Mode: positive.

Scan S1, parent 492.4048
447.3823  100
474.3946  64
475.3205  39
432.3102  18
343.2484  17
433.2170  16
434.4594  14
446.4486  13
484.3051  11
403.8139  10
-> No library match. Formula: undetermined. Neutral losses: H2O to 474.3946, CH3NO to 447.3823. Eluted at 85.1 min.

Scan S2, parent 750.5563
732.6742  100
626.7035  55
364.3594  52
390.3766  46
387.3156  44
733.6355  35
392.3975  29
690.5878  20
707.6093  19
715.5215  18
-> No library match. Formula: undetermined. Neutral losses: H2O + NH3 to 715.5215. Eluted at 85.4 min.

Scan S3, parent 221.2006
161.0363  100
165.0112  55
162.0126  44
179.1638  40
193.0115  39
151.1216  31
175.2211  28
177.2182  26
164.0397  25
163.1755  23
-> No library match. Formula: undetermined. Eluted at 85.6 min.

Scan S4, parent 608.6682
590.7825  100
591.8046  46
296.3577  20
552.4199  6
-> Reads as inorganic or metal-containing ion. A better scan would help confirm this. (p = 0.78). Eluted at 85.8 min.

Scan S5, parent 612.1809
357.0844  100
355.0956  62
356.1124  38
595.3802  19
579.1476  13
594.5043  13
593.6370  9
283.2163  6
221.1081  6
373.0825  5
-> Reads as siloxane background ion. A better scan would help confirm this. (p = 0.93). Eluted at 86.3 min.

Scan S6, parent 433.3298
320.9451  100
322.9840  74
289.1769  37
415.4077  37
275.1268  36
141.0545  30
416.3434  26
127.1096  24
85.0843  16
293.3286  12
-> Tentative composition C27H45O4+. Some main peaks are unassigned, so the spectrum may be mixed. Eluted at 86.5 min.

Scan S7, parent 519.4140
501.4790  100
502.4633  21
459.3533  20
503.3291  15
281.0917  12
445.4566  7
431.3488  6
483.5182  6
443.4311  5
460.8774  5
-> Tentative composition C31H55N2O4+. Another ion of the same compound would help confirm this. Some main peaks are unassigned, so the spectrum may be mixed. Eluted at 86.7 min.

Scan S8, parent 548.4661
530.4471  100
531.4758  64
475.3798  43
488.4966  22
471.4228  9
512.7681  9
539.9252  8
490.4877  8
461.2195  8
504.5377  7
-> Tentative composition C34H62NO4+. A better scan would help confirm this. Eluted at 86.8 min.

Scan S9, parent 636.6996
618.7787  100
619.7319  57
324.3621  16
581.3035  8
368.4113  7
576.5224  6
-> Tentative composition C43H90NO+. A better scan would help confirm this. Eluted at 86.9 min.

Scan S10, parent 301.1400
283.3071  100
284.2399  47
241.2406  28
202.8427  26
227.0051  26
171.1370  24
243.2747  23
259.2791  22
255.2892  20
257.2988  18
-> Tentative composition C16H22NaO4+. Some main peaks are unassigned, so the spectrum may be mixed. Eluted at 88.3 min.

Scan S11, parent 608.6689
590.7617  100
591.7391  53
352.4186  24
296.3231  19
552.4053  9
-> Reads as inorganic or metal-containing ion. A better scan would help confirm this. (p = 0.78). Eluted at 89.1 min.

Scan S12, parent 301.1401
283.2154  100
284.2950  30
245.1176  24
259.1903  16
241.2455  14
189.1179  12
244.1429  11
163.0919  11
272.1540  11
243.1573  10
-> Tentative composition C16H22NaO4+. Some main peaks are unassigned, so the spectrum may be mixed. Eluted at 89.4 min.

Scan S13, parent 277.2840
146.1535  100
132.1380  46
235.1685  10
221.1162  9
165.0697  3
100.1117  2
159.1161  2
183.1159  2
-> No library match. Formula: undetermined. By mass alone: 146.1535 C8H20NO+, 132.1380 C7H18NO+. Eluted at 89.8 min.

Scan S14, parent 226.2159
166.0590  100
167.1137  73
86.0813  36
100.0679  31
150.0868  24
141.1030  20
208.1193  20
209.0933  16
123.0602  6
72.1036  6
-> The ion is C14H28NO+. Another ion of the same compound would help confirm this. Some main peaks are unassigned, so the spectrum may be mixed. Eluted at 90.0 min.

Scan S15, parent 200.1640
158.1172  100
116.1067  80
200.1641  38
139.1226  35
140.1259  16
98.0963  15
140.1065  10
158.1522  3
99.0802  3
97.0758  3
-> C11H22NO2+; most likely C11H21NO2 as [M+H]+. No structure assigned. (p = 0.74). Eluted at 90.0 min.

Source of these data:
Source: Homo sapiens
Acquired on: LTQ Orbitrap Velos
Sample: method: lipidomics LC-MS/MS, HSST3 column, positive mode; material: primary lung fibroblasts; time: 24 h; treatment: mock infection (control)
Data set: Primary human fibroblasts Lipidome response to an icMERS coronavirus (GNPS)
